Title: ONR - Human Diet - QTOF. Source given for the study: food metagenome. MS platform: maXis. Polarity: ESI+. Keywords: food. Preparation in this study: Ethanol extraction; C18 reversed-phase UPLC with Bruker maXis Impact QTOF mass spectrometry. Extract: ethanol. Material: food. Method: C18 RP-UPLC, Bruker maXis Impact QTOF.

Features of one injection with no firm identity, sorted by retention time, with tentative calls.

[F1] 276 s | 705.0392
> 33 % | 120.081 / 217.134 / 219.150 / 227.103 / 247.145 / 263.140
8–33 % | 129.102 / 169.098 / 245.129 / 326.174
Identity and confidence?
Unassigned.

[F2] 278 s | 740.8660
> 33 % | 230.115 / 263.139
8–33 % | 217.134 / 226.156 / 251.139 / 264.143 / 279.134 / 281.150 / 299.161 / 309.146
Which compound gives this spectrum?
No annotation.

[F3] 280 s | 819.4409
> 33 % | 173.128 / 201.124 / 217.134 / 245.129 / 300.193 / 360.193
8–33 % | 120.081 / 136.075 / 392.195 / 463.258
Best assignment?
Unassigned.

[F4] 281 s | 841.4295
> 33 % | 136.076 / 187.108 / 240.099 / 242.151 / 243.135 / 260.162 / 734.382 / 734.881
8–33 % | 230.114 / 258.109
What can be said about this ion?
Small ions: 136.076 C8H10NO+.

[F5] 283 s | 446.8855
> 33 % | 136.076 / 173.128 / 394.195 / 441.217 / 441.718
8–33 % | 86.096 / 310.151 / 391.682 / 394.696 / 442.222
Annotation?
Small ions: 136.076 C8H10NO+, 86.096 C5H12N+.

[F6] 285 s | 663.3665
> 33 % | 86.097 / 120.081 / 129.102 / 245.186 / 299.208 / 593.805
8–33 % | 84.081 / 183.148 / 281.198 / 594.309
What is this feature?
Small ions: 86.097 C5H12N+, 84.081 C5H10N+.

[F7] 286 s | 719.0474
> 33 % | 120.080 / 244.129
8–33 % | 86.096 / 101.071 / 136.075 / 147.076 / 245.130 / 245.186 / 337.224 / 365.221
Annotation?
Small ions: 147.076 C5H11N2O3+, 101.071 C4H9N2O+, 86.096 C5H12N+.

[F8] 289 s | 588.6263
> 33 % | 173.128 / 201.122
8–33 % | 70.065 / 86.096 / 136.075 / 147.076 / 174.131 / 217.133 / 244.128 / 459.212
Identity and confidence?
Small ions: 147.076 C5H11N2O3+, 86.096 C5H12N+, 70.065 C4H8N+.

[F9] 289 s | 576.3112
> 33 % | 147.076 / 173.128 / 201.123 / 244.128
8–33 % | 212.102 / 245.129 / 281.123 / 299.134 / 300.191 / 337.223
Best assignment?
Small ions: 147.076 C5H11N2O3+.

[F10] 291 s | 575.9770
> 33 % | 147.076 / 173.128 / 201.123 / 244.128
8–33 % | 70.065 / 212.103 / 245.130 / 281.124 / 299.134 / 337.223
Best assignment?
Small ions: 147.076 C5H11N2O3+, 70.065 C4H8N+.

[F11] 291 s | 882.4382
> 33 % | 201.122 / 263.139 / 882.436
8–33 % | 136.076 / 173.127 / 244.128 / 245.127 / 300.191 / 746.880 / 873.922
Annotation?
Tentative composition C47H60N7O10+.
Peak formulas, by exact mass: m/z 173.127 C8H17N2O2+ | m/z 201.122 C9H17N2O3+ | m/z 245.127 C14H17N2O2+ | m/z 263.139 C14H19N2O3+ | m/z 882.436 C47H60N7O10+ precursor

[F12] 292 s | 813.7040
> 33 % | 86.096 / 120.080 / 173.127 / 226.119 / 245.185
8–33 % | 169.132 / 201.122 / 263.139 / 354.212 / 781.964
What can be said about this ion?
Small ions: 86.096 C5H12N+.

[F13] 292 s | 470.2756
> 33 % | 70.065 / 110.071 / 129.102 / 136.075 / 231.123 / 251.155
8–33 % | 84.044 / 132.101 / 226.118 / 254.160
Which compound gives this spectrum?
Small ions: 84.044 C4H6NO+, 70.065 C4H8N+.

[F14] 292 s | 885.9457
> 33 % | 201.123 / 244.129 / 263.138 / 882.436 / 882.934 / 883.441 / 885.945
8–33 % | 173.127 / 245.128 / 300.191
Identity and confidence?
No annotation.

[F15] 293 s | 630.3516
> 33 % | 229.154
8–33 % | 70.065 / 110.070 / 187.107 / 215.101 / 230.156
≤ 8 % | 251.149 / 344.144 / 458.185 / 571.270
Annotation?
Small ions: 110.070 C5H8N3+, 70.065 C4H8N+.

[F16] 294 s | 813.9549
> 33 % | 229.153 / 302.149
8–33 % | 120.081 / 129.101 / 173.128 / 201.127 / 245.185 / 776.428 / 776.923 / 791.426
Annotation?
No annotation.

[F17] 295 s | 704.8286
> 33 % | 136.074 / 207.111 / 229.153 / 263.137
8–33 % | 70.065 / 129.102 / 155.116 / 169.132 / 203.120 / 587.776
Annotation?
Small ions: 70.065 C4H8N+.

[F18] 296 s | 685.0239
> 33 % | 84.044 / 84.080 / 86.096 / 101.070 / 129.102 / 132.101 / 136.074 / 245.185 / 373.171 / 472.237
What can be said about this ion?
Small ions: 101.070 C4H9N2O+, 86.096 C5H12N+, 84.080 C5H10N+, 84.044 C4H6NO+.

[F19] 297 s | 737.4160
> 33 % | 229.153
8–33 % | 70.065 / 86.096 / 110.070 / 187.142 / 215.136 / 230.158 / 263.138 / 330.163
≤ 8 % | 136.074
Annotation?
Small ions: 110.070 C5H8N3+, 86.096 C5H12N+, 70.065 C4H8N+.

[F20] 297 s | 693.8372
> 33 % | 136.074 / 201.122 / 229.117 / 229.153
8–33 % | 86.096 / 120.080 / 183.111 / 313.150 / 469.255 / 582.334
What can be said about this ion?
Small ions: 86.096 C5H12N+.

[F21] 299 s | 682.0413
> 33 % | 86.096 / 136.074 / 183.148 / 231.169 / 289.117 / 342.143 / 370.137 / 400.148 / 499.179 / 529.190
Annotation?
Small ions: 86.096 C5H12N+.

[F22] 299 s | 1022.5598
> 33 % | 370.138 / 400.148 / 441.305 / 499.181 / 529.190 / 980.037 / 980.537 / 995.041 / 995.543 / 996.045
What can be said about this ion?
Mass differences fit HCN to 995.543.

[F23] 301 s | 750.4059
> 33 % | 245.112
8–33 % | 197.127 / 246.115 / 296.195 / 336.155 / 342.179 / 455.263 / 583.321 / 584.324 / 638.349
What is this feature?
No confident match or formula.

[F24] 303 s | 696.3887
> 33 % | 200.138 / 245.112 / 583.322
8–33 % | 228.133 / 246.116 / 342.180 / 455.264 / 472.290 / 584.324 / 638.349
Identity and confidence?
Not annotated.

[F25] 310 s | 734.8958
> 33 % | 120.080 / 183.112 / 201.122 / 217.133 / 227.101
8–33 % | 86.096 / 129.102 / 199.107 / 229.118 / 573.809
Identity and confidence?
Small ions: 86.096 C5H12N+.

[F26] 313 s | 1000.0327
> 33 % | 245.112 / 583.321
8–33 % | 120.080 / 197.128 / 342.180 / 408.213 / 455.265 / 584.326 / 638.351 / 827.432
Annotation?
No annotation.

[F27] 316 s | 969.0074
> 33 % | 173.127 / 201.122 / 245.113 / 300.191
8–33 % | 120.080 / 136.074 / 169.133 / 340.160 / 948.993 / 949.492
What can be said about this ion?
Small ions: 169.133 C9H17N2O+.

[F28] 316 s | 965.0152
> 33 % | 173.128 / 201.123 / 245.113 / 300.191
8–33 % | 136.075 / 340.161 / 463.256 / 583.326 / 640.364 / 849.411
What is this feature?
Unknown.

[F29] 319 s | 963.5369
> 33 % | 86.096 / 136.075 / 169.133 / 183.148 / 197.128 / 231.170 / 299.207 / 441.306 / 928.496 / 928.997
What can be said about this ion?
Mass differences fit H2O + NH3 to 928.496. Small ions: 86.096 C5H12N+.

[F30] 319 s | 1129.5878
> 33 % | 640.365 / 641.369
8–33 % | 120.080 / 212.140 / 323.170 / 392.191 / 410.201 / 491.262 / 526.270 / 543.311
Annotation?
Not annotated.

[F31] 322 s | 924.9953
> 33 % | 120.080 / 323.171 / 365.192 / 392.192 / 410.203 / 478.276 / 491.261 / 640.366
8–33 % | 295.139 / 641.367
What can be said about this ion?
Unknown.

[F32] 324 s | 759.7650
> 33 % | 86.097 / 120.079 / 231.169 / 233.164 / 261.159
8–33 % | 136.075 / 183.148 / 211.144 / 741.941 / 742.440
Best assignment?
Small ions: 86.097 C5H12N+. Ranked ion formulas (unconfirmed): C50H99N2O2+, score 0.08.

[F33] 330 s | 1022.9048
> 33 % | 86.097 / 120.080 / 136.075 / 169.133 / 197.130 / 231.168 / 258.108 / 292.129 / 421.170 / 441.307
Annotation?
Small ions: 86.097 C5H12N+.

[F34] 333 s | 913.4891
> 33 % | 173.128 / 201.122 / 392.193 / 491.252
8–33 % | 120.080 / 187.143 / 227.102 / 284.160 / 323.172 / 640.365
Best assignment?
No annotation.
